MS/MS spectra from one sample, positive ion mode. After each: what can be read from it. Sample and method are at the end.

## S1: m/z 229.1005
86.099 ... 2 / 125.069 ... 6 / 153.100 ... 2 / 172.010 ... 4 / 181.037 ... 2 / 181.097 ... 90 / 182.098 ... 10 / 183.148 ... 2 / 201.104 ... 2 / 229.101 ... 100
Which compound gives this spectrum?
Tentatively cyclo(methionylpropyl), CSCCC1NC(=O)C2CCCN2C1=O or a related isomer (C10H16N2O2S, [M+H]+). (p = 0.58). RT = 2.2 min.
Annotated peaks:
  229.101 = C10H17N2O2S+ precursor
  181.097 = C9H13N2O2+
Chance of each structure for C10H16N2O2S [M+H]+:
  cyclo(methionylpropyl), CSCCC1NC(=O)C2CCCN2C1=O: 0.58
  not listed: 0.42

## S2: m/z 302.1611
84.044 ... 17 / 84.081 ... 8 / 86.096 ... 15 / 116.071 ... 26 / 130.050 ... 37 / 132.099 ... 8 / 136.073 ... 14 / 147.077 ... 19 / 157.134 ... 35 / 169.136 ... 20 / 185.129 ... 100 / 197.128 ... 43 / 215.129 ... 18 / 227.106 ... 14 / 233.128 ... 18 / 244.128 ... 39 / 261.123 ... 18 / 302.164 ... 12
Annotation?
Fragments with one fitting formula: 116.071 C5H10NO2+, 86.096 C5H12N+, 84.081 C5H10N+. Often a marker: 86.096 (leucine or isoleucine immonium); isomers are possible. RT = 2.2 min

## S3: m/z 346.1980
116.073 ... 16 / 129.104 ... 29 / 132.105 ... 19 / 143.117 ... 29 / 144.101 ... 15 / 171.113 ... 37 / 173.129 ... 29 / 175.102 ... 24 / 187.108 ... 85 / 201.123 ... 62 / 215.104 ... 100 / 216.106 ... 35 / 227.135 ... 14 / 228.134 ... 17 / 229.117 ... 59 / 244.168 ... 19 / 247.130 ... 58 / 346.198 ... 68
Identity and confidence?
Ion formula probably C15H28N3O6+. A better scan would help confirm this. (p = 0.82). RT = 2.3 min.
Annotated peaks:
  346.198 = C15H28N3O6+ precursor
  247.130 = C10H19N2O5+
  244.168 = C11H22N3O3+
  229.117 = C10H17N2O4+
  228.134 = C10H18N3O3+
  201.123 = C9H17N2O3+
  187.108 = C8H15N2O3+
  173.129 = C8H17N2O2+
  171.113 = C8H15N2O2+
  144.101 = C7H14NO2+
  143.117 = C7H15N2O+
Chance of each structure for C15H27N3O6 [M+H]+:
  Leu-Asp-Val, CC(C)CC(N)C(=O)NC(CC(=O)O)C(=O)NC(C(=O)O)C(C)C: 0.14
  Val-Asp-Leu, CC(C)CC(NC(=O)C(CC(=O)O)NC(=O)C(N)C(C)C)C(=O)O: 0.09
  Val-Asp-Ile, CCC(C)C(NC(=O)C(CC(=O)O)NC(=O)C(N)C(C)C)C(=O)O: 0.06
  not listed: 0.71

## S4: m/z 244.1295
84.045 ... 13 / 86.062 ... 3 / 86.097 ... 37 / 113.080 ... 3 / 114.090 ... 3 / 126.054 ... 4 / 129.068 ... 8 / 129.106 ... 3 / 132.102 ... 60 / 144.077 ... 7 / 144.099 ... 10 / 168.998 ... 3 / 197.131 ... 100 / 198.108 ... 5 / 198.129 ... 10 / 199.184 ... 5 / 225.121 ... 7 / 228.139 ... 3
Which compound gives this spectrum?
Likely formula C10H17N3O4 ([M+H]+, ion C10H18N3O4+). A better scan would help confirm this. (p = 0.75). RT = 2.3 min.
Annotated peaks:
  144.077 = C5H10N3O2+
  132.102 = C6H14NO2+
  86.097 = C5H12N+
  84.045 = C4H6NO+

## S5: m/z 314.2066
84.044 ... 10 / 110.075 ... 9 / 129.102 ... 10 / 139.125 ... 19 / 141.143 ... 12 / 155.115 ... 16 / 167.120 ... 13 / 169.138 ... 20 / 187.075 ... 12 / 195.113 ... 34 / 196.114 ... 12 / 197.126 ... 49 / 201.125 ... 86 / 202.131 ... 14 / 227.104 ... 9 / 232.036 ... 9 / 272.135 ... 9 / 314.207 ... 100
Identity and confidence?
Ion formula probably C15H28N3O4+. (p = 0.57). RT = 2.3 min.
Annotated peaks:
  314.207 = C15H28N3O4+ precursor
  227.104 = C10H15N2O4+
  197.126 = C10H17N2O2+
  195.113 = C10H15N2O2+
  129.102 = C6H13N2O+
  84.044 = C4H6NO+
Chance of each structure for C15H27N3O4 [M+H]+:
  CC(C)CC(N)C(=O)N1CCC(C(=O)NC(C)C(=O)O)CC1: 0.20
  not listed: 0.80

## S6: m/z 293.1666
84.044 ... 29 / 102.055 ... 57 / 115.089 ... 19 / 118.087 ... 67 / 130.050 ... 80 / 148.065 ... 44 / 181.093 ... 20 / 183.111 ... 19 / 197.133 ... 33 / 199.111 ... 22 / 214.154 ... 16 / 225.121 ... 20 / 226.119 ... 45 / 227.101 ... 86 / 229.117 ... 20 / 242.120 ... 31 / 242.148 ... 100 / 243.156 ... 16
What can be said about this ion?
Fragments with one fitting formula: 118.087 C5H12NO2+, 102.055 C4H8NO2+. RT = 2.4 min

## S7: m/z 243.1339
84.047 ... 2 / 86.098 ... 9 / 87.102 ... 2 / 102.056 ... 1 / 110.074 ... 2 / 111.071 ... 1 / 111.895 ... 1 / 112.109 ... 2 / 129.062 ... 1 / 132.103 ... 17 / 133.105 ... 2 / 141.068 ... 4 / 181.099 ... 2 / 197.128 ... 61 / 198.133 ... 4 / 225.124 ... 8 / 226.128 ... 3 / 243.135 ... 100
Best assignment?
Likely formula C11H18N2O4 ([M+H]+, ion C11H19N2O4+). Likely class: Carboxylic acids and derivatives. (p = 0.81). RT = 2.4 min.
Annotated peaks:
  243.135 = C11H19N2O4+ precursor
  225.124 = C11H17N2O3+
  197.128 = C10H17N2O2+
  132.103 = C6H14NO2+
  86.098 = C5H12N+
Chance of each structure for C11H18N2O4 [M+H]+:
  Pyroglutamylleucine, CC(C)CC(NC(=O)C1CCC(=O)N1)C(=O)O: 0.43
  PyroglutamylIsoleucine, CCC(C)C(NC(=O)C1CCC(=O)N1)C(=O)O: 0.09
  not listed: 0.48

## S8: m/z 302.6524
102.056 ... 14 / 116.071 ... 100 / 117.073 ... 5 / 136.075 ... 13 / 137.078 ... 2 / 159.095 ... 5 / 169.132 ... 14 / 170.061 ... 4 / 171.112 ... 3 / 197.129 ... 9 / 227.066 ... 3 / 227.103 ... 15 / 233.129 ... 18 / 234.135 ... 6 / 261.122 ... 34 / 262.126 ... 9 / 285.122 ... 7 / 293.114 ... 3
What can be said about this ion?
Fragments with one fitting formula: 102.056 C4H8NO2+. RT = 2.4 min

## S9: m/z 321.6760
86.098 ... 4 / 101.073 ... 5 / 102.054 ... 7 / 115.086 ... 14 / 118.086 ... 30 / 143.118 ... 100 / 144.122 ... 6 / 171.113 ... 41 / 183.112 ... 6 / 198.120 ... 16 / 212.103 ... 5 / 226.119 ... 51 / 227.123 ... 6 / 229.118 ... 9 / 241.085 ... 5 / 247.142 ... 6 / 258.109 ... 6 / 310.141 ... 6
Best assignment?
Fragments with one fitting formula: 118.086 C5H12NO2+, 115.086 C5H11N2O+, 102.054 C4H8NO2+. RT = 2.5 min

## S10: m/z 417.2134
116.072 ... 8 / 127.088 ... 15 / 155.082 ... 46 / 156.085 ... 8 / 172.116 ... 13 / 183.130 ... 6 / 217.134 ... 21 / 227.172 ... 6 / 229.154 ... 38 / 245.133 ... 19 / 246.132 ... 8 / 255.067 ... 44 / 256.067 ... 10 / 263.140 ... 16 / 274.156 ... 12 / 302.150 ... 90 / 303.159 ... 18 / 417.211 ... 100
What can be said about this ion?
Likely formula C21H28N4O5 ([M+H]+, ion C21H29N4O5+). (p = 0.75). RT = 2.6 min.
Annotated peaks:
  417.211 = C21H29N4O5+ precursor
  302.150 = C16H20N3O3+
  255.067 = C15H11O4+
  246.132 = C11H20NO5+
  245.133 = C19H17+
  229.154 = C11H21N2O3+
  217.134 = C13H17N2O+
  155.082 = C7H11N2O2+
  127.088 = C6H11N2O+
  116.072 = C5H10NO2+
Chance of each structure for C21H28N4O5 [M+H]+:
  NCC(=O)N1CCCC1C(=O)NC(Cc1ccccc1)C(=O)N1CCCC1C(=O)O (in silico): 0.12
  not listed: 0.88

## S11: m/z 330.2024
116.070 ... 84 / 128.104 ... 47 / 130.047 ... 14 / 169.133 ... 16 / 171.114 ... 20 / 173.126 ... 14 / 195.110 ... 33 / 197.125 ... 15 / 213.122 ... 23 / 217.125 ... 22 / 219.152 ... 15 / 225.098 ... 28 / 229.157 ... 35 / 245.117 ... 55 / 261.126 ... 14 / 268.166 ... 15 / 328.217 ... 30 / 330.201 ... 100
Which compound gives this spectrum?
Ion formula probably C15H28N3O5+. A better scan would help confirm this. (p = 0.76). RT = 2.7 min.
Annotated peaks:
  330.201 = C15H28N3O5+ precursor
  268.166 = C13H22N3O3+
  217.125 = C14H17O2+
  213.122 = C10H17N2O3+
  171.114 = C8H15N2O2+
  169.133 = C9H17N2O+
  116.070 = C5H10NO2+

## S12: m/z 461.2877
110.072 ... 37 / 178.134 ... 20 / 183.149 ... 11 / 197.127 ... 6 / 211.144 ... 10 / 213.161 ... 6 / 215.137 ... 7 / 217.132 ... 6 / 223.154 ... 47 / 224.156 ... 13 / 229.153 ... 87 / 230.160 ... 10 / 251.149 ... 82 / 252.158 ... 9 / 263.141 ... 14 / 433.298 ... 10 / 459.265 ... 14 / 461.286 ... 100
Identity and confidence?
Ion formula probably C23H37N6O4+. (p = 0.57). RT = 2.7 min.
Annotated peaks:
  461.286 = C23H37N6O4+ precursor
  263.141 = C14H19N2O3+
  252.158 = C14H22NO3+
  251.149 = C12H19N4O2+
  230.160 = C9H20N5O2+
  229.153 = C11H21N2O3+
  223.154 = C11H19N4O+
  217.132 = C13H17N2O+
  211.144 = C11H19N2O2+
  183.149 = C10H19N2O+
  178.134 = C10H16N3+
  110.072 = C5H8N3+

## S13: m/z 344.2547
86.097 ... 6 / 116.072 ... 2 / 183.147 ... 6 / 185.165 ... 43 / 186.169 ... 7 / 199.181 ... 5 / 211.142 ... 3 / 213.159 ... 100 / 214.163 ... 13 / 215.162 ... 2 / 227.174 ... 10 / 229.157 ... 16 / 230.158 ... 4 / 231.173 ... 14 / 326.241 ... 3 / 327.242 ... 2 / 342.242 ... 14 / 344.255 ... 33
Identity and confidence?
Tentatively Ile-Val-Leu, CCC(C)C(N)C(=O)NC(C(=O)NC(CC(C)C)C(=O)O)C(C)C or a related isomer (C17H33N3O4, [M+H]+). Likely class: Polypeptides. (p = 0.51). RT = 2.7 min.
Annotated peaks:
  344.255 = C17H34N3O4+ precursor
  231.173 = C16H23O+
  229.157 = C16H21O+
  227.174 = C12H23N2O2+
  213.159 = C11H21N2O2+
  199.181 = C11H23N2O+
  185.165 = C10H21N2O+
  183.147 = C10H19N2O+
  86.097 = C5H12N+

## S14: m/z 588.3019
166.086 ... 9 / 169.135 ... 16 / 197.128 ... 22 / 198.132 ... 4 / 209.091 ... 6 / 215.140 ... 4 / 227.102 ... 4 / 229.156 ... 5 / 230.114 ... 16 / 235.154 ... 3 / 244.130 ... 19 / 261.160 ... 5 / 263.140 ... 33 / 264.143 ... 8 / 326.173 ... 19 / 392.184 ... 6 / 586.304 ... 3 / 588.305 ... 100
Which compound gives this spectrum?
Tentatively CC(C)C(NC(=O)C1CCCN1)C(=O)NC(CCC(=O)O)C(=O)N1CCCC1C(=O)NC(Cc1ccccc1)C(=O)O or a related isomer (C29H41N5O8, [M+H]+). (p = 0.51). RT = 2.8 min.
Annotated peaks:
  588.305 = C29H42N5O8+ precursor
  261.160 = C15H21N2O2+
  230.114 = C9H16N3O4+
  227.102 = C10H15N2O4+
  215.140 = C10H19N2O3+
  209.091 = C10H13N2O3+
  197.128 = C10H17N2O2+
  169.135 = C9H17N2O+
  166.086 = C9H12NO2+
Chance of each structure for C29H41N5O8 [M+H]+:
  CC(C)C(NC(=O)C1CCCN1)C(=O)NC(CCC(=O)O)C(=O)N1CCCC1C(=O)NC(Cc1ccccc1)C(=O)O: 0.39
  CC=C(N)C(=O)NC(CC(C)C)C(=O)NC(CCC(=O)O)C(=O)N1CCCC1C(=O)NC(Cc1ccccc1)C(=O)O (in silico): 0.03
  not listed: 0.58

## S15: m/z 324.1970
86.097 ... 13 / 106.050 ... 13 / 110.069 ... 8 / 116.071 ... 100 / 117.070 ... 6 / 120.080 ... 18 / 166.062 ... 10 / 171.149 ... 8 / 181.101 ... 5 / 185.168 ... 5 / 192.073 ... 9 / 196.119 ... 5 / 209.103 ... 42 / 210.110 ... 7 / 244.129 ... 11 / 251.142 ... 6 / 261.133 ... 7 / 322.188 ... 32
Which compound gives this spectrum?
Fragments with one fitting formula: 116.071 C5H10NO2+, 86.097 C5H12N+. Tentative formulas, best first: C14H30NO7+, score 0.09. RT = 2.8 min

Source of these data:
Species: Staphylococcus epidermidis
Instrument: maXis
Setting: healthy human skin isolate
Extract: methanol
Material: bacterial culture supernatant extract
Medium: Tryptic Soy Broth
Project: Staphylococcus healthy skin isolates
Accession: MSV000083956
